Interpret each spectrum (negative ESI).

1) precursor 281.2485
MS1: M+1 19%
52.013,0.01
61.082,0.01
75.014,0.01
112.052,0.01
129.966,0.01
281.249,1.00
Ion formula probably C18H33O2-. A better scan would help confirm this. Eluted at 5.5 min. CE 40.

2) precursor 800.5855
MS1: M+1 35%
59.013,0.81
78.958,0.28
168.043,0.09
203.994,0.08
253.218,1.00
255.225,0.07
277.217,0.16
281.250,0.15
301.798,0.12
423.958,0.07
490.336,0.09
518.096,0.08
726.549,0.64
The ion is C44H83NO9P-. A better scan would help confirm this. Eluted at 5.5 min. CE 40.

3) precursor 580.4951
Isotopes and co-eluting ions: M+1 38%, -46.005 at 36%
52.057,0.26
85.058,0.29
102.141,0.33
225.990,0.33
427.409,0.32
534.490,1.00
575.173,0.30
Ion formula probably C35H66NO5-. Much of the strong signal is not assigned to this ion. Eluted at 5.5 min. CE 40.

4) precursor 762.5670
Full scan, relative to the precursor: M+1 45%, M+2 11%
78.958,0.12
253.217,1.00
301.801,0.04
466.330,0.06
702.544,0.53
A weak lead: PC O-32:1, C40H80NO7P, [M+HCOO]-. (p = 0.66). Eluted at 5.6 min. CE 40.
Assigned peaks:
- m/z 253.217 C16H29O2-
- m/z 466.330 C23H49NO6P-
- m/z 702.544 C39H77NO7P- (loss of C2H4O2)

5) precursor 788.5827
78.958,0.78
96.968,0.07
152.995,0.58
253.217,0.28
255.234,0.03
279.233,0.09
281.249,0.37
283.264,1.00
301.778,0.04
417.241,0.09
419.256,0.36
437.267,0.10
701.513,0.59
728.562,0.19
Ion formula probably C43H83NO9P-. (p = 0.82) The spectrum may be mixed. Eluted at 5.7 min. CE 40.
Assigned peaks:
- m/z 152.995 C3H6O5P-
- m/z 253.217 C16H29O2-
- m/z 279.233 C18H31O2-
- m/z 281.249 C18H33O2-
- m/z 283.264 C18H35O2-
- m/z 417.241 C21H38O6P-
- m/z 419.256 C21H40O6P-
- m/z 437.267 C21H42O7P-
- m/z 701.513 C39H74O8P- (loss of C4H9NO)

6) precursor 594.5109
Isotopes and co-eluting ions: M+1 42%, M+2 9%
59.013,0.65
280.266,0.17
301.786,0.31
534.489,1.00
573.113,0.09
Ion formula probably C36H68NO5-. Eluted at 5.5 min. CE 40.

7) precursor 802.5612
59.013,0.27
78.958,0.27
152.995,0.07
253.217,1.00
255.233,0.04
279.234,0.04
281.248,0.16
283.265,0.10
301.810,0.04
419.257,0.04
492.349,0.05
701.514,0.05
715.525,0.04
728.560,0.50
Probably PS 37:1, C43H82NO10P, as [M-H]-. (p = 0.71) The spectrum may be mixed. Eluted at 5.7 min. CE 40.
Assigned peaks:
- m/z 152.995 C3H6O5P-
- m/z 253.217 C16H29O2-
- m/z 255.233 C16H31O2-
- m/z 281.248 C18H33O2-
- m/z 283.265 C18H35O2-
- m/z 419.257 C21H40O6P-
- m/z 728.560 C41H79NO7P- (loss of C2H2O3)

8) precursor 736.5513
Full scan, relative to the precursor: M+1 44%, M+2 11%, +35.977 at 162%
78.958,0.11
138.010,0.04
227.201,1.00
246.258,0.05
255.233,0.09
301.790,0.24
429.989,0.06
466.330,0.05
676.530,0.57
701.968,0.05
A weak lead: PC O-30:0, C38H78NO7P, [M+HCOO]-. (p = 0.69). Eluted at 5.6 min. CE 40.
Assigned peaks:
- m/z 227.201 C14H27O2-
- m/z 255.233 C16H31O2-
- m/z 466.330 C23H49NO6P-
- m/z 676.530 C37H75NO7P- (loss of C2H4O2)

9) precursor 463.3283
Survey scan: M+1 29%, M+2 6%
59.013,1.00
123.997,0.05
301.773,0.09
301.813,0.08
Ion formula probably C24H47O8-. A better scan would help confirm this. Eluted at 5.5 min. CE 40.

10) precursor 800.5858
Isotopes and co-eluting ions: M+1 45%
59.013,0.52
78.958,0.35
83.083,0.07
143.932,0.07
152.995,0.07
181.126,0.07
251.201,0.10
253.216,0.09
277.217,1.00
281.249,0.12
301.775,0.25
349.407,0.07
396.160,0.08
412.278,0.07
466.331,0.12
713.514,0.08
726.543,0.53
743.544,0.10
Ion C44H83NO9P-, likely [M+CH3COO]- of C42H80NO7P; structure open. Class: Glycerophospholipids. A better scan would help confirm this. (p = 0.81). Eluted at 5.5 min. CE 40.
Assigned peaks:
- m/z 251.201 C16H27O2-
- m/z 277.217 C18H29O2-
- m/z 281.249 C18H33O2-
- m/z 466.331 C23H49NO6P-
- m/z 726.543 C41H77NO7P- (loss of C3H6O2)
- m/z 743.544 C41H78NO8P-•

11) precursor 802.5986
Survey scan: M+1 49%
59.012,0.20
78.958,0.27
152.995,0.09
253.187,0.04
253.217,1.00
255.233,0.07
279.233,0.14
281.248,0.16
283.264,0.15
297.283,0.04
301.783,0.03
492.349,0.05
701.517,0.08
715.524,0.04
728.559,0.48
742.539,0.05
Probably PC O-34:2, C42H82NO7P, as [M+CH3COO]-. (p = 0.85). Eluted at 5.6 min. CE 40.
Assigned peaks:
- m/z 152.995 C3H6O5P-
- m/z 253.217 C16H29O2-
- m/z 255.233 C16H31O2-
- m/z 279.233 C18H31O2-
- m/z 281.248 C18H33O2-
- m/z 283.264 C18H35O2-
- m/z 728.559 C41H79NO7P- (loss of C3H6O2)
- m/z 742.539 C41H77NO8P- (loss of C3H8O)

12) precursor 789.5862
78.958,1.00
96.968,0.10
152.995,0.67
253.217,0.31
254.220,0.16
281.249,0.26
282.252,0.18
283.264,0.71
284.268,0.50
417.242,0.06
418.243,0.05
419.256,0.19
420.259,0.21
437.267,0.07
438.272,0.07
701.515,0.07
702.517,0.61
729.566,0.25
Ion formula probably C43H83NO9P-. The selected precursor is its M+1 isotope peak. (p = 0.80) The spectrum may be mixed. Eluted at 5.7 min. CE 40.

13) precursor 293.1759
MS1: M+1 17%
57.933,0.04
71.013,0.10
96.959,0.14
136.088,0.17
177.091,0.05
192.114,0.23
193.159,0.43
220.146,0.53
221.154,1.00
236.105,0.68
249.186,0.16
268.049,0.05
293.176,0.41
Losses from the precursor: CO2 to 249.186. Formula candidates: C17H25O4- (score 0.85, explains 51%). Under C17H25O4-: fragment formulas: 249.186 C16H25O2-, 221.154 C14H21O2-, 193.159 C13H21O-, 177.091 C11H13O2-. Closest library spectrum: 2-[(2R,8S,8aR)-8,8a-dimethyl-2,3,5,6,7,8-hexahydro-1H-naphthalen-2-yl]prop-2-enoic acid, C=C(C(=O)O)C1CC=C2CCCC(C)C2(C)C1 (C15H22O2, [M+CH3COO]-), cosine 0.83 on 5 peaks; too weak to name it. Eluted at 5.5 min. CE 40.

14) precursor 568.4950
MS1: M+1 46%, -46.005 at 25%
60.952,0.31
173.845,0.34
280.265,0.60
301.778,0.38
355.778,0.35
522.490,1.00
Ion formula probably C34H66NO5-. (p = 0.85). Eluted at 5.6 min. CE 40.
Assigned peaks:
- m/z 280.265 C18H34NO-
- m/z 522.490 C33H64NO3- (loss of CH2O2)

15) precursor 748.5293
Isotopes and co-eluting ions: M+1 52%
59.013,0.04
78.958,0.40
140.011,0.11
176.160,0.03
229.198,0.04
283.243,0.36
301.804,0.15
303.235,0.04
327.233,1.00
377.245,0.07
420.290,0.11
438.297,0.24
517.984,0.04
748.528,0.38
A weak lead: PE O-38:6, C43H76NO7P, [M-H]-. (p = 0.55). Eluted at 5.6 min. CE 40.
Assigned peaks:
- m/z 140.011 C2H7NO4P-
- m/z 283.243 C21H31-
- m/z 327.233 C22H31O2-
- m/z 438.297 C21H45NO6P-
- m/z 748.528 precursor

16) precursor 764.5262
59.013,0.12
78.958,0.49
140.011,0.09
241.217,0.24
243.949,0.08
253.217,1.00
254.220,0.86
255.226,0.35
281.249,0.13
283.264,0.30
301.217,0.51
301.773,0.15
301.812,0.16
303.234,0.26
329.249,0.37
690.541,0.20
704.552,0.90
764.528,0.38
[M-H]- of PE 38:5, C43H76NO8P. The spectrum may be mixed. Eluted at 5.7 min. CE 40.

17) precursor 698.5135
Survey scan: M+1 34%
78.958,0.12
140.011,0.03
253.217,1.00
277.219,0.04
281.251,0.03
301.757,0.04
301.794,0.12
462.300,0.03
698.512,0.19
Ion C39H73NO7P-, likely [M-H]- of C39H74NO7P; structure open. A better scan would help confirm this. (p = 0.93). Eluted at 5.7 min. CE 40.
Assigned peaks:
- m/z 78.958 O3P-
- m/z 253.217 C16H29O2-
- m/z 698.512 precursor

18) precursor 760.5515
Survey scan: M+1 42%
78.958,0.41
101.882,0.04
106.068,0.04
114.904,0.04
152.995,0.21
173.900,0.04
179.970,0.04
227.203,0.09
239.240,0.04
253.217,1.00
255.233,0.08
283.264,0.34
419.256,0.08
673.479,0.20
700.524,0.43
Ion C41H79NO9P-, likely [M+HCOO]- of C40H78NO7P; structure open. (p = 0.89). Eluted at 5.5 min. CE 40.
Assigned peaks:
- m/z 152.995 C3H6O5P-
- m/z 179.970 C3H3NO6P-
- m/z 253.217 C16H29O2-
- m/z 255.233 C16H31O2-
- m/z 283.264 C18H35O2-
- m/z 419.256 C21H40O6P-
- m/z 673.479 C37H70O8P- (loss of C4H9NO)

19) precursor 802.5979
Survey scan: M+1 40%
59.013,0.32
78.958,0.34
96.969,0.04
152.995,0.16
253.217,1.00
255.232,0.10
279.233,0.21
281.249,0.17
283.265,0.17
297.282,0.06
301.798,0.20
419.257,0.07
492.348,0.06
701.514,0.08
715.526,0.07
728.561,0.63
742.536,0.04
Probably PC O-34:2, C42H82NO7P, as [M+CH3COO]-. (p = 0.85). Eluted at 5.7 min. CE 40.
Assigned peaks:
- m/z 152.995 C3H6O5P-
- m/z 253.217 C16H29O2-
- m/z 255.232 C16H31O2-
- m/z 279.233 C18H31O2-
- m/z 281.249 C18H33O2-
- m/z 283.265 C18H35O2-
- m/z 419.257 C21H40O6P-
- m/z 715.526 C40H76O8P- (loss of C4H9NO)
- m/z 728.561 C41H79NO7P- (loss of C3H6O2)

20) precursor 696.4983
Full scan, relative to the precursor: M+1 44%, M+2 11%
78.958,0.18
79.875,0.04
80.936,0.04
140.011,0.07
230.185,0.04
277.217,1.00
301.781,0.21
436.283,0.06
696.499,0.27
Ion C39H71NO7P-, likely [M-H]- of C39H72NO7P; structure open. (p = 0.98). Eluted at 5.5 min. CE 40.
Assigned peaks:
- m/z 78.958 O3P-
- m/z 140.011 C2H7NO4P-
- m/z 277.217 C18H29O2-
- m/z 436.283 C21H43NO6P-
- m/z 696.499 precursor

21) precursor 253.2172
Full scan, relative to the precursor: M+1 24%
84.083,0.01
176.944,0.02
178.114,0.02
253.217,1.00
Ion formula probably C16H29O2-. A better scan would help confirm this. Eluted at 5.5 min. CE 40.

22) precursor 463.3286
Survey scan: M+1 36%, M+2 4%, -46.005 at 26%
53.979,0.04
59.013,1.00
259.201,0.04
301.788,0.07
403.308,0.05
Ion formula probably C24H47O8-. A better scan would help confirm this. Eluted at 5.7 min. CE 40.

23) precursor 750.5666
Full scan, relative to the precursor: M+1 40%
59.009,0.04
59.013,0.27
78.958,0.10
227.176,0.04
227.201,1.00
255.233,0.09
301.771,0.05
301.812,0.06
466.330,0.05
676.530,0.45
Not annotated. Eluted at 5.5 min. CE 40.

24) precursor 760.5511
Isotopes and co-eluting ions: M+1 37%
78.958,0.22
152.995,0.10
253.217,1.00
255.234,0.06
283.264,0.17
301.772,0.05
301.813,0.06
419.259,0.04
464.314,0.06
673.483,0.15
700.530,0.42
Ion C41H79NO9P-, likely [M+HCOO]- of C40H78NO7P; structure open. (p = 0.90). Eluted at 5.6 min. CE 40.
Assigned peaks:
- m/z 152.995 C3H6O5P-
- m/z 253.217 C16H29O2-
- m/z 283.264 C18H35O2-
- m/z 464.314 C23H47NO6P-
- m/z 673.483 C40H68NO5P-•
- m/z 700.530 C39H75NO7P- (loss of C2H4O2)

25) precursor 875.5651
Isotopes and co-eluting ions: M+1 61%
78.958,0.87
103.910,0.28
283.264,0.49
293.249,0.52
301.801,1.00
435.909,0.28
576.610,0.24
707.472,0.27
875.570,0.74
The ion is C46H84O13P-. A better scan would help confirm this. Eluted at 5.5 min. CE 40.

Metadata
Species: Homo sapiens
Acquired on: Thermo Q Exactive HF hybrid Orbitrap
This injection: treatment: mock infection (DMEM only); material: A549 cells; time: 4 days; strain: A549
Study: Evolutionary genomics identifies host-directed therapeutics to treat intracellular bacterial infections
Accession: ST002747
